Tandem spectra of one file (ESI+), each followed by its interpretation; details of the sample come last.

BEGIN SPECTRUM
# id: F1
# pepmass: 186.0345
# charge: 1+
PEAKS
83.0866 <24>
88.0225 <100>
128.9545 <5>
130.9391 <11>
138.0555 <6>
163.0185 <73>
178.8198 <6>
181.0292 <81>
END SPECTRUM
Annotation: No formula scored well. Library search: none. Eluted at 2246 s.

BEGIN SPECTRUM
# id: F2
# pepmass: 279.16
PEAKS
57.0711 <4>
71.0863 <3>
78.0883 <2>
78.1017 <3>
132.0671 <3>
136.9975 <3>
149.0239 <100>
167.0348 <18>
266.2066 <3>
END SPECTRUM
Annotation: No formula scored well. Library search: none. Eluted at 2252 s.

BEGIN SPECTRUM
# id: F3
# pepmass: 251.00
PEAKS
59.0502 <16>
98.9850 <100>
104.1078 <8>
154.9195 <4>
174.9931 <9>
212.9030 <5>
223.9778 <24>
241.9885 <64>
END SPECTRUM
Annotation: Reads as inorganic or metal-containing ion. Eluted at 2270 s.

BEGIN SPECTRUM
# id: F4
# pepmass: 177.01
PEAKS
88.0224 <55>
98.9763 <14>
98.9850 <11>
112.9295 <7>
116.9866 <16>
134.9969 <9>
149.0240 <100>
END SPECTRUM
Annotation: Reads as calcium adduct ion (CaC7H7NO2+). Eluted at 2274 s.

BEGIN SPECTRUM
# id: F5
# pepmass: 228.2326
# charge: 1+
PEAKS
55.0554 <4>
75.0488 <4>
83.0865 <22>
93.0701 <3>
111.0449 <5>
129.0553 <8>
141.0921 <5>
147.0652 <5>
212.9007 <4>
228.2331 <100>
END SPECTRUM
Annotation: Small ions: 83.0865 C6H11+. No formula scored well. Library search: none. Eluted at 2277 s.

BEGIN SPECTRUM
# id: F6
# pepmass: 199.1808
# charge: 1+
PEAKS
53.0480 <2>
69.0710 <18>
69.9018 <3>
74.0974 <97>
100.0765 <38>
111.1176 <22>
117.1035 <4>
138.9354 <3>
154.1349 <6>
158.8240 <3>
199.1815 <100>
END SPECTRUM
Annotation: Small ions: 154.1349 C8H16N3+, 111.1176 C8H15+, 100.0765 C5H10NO+, 74.0974 C4H12N+. No formula scored well. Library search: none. Eluted at 2290 s.

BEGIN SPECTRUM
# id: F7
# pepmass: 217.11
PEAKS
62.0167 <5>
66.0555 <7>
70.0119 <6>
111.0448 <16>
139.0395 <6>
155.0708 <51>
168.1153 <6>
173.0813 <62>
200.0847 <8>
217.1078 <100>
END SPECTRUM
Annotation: No formula scored well. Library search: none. Eluted at 2300 s.

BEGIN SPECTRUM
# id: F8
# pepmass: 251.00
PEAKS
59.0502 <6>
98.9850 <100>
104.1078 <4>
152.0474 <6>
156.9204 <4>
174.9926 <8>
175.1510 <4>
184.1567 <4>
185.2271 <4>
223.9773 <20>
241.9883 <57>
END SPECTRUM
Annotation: Reads as inorganic or metal-containing ion. Eluted at 2305 s.

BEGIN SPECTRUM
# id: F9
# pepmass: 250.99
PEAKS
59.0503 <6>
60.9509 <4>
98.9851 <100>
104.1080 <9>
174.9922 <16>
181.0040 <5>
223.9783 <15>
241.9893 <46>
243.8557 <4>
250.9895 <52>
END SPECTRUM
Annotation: Reads as inorganic or metal-containing ion. Eluted at 2347 s.

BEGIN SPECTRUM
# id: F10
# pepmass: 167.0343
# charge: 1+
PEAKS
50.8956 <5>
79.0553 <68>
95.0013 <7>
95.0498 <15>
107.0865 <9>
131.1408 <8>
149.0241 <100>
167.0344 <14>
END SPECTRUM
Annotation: Small ions: 95.0498 C6H7O+. No formula scored well. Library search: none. Eluted at 2349 s.

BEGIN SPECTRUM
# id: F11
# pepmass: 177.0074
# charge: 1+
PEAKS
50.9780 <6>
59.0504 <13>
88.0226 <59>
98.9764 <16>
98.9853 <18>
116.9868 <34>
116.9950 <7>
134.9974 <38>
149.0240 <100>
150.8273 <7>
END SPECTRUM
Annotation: Reads as calcium adduct ion (CaC4H9O5+). Eluted at 2350 s.

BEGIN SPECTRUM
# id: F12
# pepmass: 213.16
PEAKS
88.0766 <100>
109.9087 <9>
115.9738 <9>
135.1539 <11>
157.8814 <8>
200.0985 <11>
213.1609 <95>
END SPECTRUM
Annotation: Small ions: 88.0766 C4H10NO+. No formula scored well. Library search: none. Eluted at 2386 s.

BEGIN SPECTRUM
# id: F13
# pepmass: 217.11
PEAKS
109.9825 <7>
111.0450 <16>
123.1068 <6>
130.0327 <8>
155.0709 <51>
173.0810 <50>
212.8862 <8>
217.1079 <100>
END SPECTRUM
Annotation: No formula scored well. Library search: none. Eluted at 2389 s.

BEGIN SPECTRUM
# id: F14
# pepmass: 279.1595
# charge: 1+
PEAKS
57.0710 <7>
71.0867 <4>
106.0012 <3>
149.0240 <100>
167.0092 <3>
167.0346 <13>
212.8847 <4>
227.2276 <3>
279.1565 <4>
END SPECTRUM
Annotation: No formula scored well. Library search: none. Eluted at 2391 s.

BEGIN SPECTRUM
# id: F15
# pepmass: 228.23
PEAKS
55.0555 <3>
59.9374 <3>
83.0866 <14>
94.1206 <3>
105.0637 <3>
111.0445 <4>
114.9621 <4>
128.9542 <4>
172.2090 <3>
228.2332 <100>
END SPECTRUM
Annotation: No formula scored well. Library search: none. Eluted at 2391 s.

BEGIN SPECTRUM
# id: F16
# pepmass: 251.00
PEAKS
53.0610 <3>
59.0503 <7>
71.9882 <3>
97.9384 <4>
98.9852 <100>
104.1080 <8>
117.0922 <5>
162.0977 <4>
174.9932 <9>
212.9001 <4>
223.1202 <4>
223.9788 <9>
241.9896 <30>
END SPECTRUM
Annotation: Reads as inorganic or metal-containing ion. Eluted at 2394 s.

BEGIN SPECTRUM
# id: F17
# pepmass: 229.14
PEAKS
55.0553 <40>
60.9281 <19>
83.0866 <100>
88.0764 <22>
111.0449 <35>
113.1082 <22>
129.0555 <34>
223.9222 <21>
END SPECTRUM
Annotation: No formula scored well. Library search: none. Eluted at 2412 s.

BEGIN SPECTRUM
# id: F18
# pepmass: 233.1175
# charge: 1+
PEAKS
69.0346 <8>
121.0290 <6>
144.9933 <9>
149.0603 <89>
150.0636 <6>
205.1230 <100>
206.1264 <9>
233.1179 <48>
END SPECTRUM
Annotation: No formula scored well. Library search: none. Eluted at 2425 s.

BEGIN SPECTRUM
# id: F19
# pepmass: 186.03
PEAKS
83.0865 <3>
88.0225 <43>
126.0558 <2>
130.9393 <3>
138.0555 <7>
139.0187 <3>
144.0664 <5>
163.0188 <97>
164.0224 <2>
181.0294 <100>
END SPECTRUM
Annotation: No formula scored well. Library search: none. Eluted at 2428 s.

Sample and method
Sample origin: Rhodospirillales_bacterium
Instrument: Q Exactive
Preparation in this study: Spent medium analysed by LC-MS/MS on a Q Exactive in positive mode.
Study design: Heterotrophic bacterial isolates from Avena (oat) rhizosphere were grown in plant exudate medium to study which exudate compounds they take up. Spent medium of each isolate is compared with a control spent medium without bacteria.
Strain: URHD0017
Treatment: bacterial isolate incubation in plant exudates
Method: Q Exactive, positive mode, LC-MS/MS
Material: spent medium
Project: Avena isolates exudates uptake
